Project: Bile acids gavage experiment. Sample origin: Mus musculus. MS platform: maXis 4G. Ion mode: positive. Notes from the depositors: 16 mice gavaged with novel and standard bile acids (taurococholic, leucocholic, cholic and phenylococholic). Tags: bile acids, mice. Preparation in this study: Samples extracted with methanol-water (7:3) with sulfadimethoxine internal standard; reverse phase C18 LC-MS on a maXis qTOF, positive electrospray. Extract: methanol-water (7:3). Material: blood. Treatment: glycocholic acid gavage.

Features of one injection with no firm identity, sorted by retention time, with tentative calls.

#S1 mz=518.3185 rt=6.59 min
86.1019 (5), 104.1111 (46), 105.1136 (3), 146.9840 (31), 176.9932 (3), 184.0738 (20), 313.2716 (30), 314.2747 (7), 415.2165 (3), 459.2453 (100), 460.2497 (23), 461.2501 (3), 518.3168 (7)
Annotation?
The ion is C24H50NNaO7P+. This scan alone may not settle the call.

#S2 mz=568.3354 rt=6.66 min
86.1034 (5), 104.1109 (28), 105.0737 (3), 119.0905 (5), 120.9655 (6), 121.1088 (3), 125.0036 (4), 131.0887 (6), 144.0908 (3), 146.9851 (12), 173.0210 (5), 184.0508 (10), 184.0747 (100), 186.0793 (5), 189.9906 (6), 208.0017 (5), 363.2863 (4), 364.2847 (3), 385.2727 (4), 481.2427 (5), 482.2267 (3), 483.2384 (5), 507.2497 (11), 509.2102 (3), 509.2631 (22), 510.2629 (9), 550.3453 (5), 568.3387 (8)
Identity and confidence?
Likely the lipid LPC 22:6 (C30H50NO7P, [M+H]+).
Peak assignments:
  146.9851 C4H4O4P+
  173.0210 C3H10O6P+
  189.9906 C5H5NO5P+
  509.2631 C27H42O7P+ (C3H9N lost)
  510.2629 C26H41NO7P+ (C4H10 lost)
  568.3387 C30H51NO7P+ (precursor)

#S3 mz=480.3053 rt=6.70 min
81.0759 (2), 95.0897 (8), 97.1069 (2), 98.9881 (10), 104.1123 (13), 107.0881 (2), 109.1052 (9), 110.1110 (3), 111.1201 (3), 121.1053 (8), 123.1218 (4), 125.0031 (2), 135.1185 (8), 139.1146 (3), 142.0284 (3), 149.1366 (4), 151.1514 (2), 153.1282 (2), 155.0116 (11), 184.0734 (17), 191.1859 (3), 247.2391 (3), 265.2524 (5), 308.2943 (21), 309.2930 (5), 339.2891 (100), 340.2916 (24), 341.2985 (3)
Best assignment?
The ion is C23H47NO7P+. This scan alone may not settle the call.
Peak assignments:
  155.0116 C3H8O5P+
  265.2524 C18H33O+
  308.2943 C20H38NO+ (C3H9O6P lost)
  339.2891 C21H39O3+ (C2H8NO4P lost)

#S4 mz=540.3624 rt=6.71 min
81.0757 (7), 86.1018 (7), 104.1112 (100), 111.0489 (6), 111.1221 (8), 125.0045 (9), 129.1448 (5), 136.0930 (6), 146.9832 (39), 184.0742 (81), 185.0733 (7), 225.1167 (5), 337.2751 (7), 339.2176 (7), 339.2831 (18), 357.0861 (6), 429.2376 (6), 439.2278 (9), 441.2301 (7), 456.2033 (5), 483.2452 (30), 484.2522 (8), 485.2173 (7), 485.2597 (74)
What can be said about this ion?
Best ion formula, uncertain: C26H55NO8P+. Much of the strong signal is not assigned to this ion.

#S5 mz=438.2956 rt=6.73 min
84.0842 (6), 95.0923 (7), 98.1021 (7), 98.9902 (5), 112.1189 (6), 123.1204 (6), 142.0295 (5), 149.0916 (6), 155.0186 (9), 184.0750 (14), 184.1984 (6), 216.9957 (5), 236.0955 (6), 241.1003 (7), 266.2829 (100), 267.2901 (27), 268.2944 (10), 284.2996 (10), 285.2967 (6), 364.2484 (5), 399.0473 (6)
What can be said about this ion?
C21H45NO6P+; most likely C21H44NO6P as [M+H]+. No structure assigned. This scan alone may not settle the call.
Peak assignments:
  266.2829 C18H36N+ (C3H9O6P lost)

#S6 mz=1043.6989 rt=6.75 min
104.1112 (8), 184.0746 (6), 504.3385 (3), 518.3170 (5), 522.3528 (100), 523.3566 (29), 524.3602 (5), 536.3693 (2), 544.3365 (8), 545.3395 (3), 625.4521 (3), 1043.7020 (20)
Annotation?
The ion is C52H105N2O14P2+. Much of the strong signal is not assigned to this ion.

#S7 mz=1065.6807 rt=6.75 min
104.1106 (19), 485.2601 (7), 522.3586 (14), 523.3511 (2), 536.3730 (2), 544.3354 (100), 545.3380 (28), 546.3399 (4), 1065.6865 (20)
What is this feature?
The ion is C52H104N2NaO14P2+. Much of the strong signal is not assigned to this ion.

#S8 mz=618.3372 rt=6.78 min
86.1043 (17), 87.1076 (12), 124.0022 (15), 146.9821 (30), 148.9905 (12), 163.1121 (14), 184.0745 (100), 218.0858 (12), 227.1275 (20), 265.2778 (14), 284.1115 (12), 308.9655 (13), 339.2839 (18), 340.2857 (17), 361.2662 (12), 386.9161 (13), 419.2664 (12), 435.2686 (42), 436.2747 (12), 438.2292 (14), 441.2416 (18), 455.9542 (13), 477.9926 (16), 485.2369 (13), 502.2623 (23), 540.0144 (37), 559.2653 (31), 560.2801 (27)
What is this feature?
Best ion formula, uncertain: C30H53NO10P+. Class: Glycerophospholipids.
Peak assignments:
  163.1121 C11H15O+
  227.1275 C12H19O4+
  284.1115 C13H18NO6+
  340.2857 C20H38NO3+
  435.2686 C25H40O4P+ (C5H13NO6 lost)
  438.2292 C19H37NO8P+ (C11H16O2 lost)
  441.2416 C23H38O6P+ (C7H15NO4 lost)
  559.2653 C27H44O10P+ (C3H9N lost)

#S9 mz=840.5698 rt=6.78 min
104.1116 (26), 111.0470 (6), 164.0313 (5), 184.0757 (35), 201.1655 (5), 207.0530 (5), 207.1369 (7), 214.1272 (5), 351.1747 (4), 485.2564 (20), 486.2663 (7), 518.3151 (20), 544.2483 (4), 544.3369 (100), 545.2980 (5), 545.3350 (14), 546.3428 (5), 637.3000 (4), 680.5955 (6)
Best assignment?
A weak lead: PC 36:2;O2, C44H84NO10P, [M+Na]+. Another ion of the same compound would help confirm this.
Peak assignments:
  164.0313 C6H7NNaO3+
  201.1655 C15H21+

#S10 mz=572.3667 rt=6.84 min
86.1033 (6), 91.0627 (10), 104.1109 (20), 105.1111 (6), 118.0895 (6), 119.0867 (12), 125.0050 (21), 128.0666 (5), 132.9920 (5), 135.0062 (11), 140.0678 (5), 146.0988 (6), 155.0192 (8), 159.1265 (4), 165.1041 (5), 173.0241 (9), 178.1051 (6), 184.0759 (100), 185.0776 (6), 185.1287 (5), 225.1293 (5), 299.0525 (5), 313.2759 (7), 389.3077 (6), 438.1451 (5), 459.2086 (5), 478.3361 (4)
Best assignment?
C30H55NO7P+; most likely C30H54NO7P as [M+H]+. No structure assigned.
Peak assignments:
  119.0867 C9H11+
  225.1293 C16H17O+
  313.2759 C19H37O3+
  389.3077 C25H41O3+ (C5H14NO4P lost)

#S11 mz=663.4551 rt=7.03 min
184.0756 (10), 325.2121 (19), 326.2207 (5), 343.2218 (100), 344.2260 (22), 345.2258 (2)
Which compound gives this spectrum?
The ion is C40H64NaO6+. This scan alone may not settle the call.

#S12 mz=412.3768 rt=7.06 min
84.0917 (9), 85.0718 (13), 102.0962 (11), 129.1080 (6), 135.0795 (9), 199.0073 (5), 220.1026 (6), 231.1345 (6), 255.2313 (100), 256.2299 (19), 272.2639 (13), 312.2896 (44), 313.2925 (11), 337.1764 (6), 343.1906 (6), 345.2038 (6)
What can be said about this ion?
C25H50NO3+; most likely C25H49NO3 as [M+H]+. No structure assigned. This scan alone may not settle the call.
Peak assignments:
  135.0795 C9H11O+
  255.2313 C16H31O2+ (C9H19NO lost)
  312.2896 C19H38NO2+ (C6H12O lost)
Chance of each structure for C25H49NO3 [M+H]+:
  CCCCCCCCCCCCCC(=O)OCCN1C(C)(C)CC(O)CC1(C)C (in silico), p=0.13
  none of these, p=0.87

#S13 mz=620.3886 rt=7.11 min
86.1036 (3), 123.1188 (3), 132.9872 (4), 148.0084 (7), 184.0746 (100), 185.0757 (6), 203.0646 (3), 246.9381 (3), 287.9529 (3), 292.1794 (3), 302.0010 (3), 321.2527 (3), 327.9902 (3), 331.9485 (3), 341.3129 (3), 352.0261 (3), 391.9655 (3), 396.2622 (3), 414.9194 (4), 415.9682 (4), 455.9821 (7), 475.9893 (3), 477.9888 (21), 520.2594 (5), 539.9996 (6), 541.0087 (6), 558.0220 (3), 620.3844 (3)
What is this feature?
Best ion formula, uncertain: C31H59NO9P+.

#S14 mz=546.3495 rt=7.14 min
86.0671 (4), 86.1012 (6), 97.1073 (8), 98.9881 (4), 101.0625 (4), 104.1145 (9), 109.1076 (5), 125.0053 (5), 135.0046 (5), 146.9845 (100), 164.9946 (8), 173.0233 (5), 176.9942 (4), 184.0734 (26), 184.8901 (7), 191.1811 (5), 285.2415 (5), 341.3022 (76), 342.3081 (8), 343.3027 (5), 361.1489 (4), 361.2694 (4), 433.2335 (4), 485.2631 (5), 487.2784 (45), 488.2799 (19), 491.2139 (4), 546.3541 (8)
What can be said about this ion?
Likely the lipid LPC 18:0 (C26H54NO7P, [M+Na]+).
Peak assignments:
  146.9845 C4H4O4P+
  191.1811 C14H23+
  285.2415 C17H33O3+
  343.3027 C24H39O+
  487.2784 C23H45NaO7P+ (C3H9N lost)
  546.3541 C26H54NNaO7P+ (precursor)

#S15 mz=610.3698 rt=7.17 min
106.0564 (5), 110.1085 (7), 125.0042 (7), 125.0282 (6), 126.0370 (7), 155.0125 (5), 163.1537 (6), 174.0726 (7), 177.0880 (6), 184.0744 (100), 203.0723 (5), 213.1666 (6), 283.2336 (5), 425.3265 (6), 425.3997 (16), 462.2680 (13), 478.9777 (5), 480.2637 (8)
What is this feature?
Likely the lipid PC 21:1;O2 (C29H56NO10P, [M+H]+).
Peak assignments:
  425.3265 C25H45O5+ (C4H12NO5P lost)
  425.3997 C27H53O3+ (C2H4NO7P lost)

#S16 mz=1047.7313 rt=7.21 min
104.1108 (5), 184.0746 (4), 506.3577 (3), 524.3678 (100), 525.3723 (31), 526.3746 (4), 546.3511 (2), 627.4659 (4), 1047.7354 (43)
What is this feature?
The ion is C52H109N2O14P2+. Much of the strong signal is not assigned to this ion.

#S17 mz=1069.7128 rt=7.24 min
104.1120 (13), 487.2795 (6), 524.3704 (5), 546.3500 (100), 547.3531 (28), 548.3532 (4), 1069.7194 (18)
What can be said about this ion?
The ion is C52H108N2NaO14P2+. Much of the strong signal is not assigned to this ion.

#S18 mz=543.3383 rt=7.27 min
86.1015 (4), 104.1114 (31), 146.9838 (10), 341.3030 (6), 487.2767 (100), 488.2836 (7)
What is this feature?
A weak lead: LPS 18:0, C24H48NO9P, [M+NH4]+. Another ion of the same compound would help confirm this.
Peak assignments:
  146.9838 C4H4O4P+
  341.3030 C21H41O3+
  487.2767 C20H44N2O9P+ (C4H8 lost)

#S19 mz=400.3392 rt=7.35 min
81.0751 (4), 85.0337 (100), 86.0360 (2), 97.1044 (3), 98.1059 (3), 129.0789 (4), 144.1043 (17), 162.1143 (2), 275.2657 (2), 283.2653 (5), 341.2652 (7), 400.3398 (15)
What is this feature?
The ion is C23H46NO4+. This scan alone may not settle the call. Much of the strong signal is not assigned to this ion.
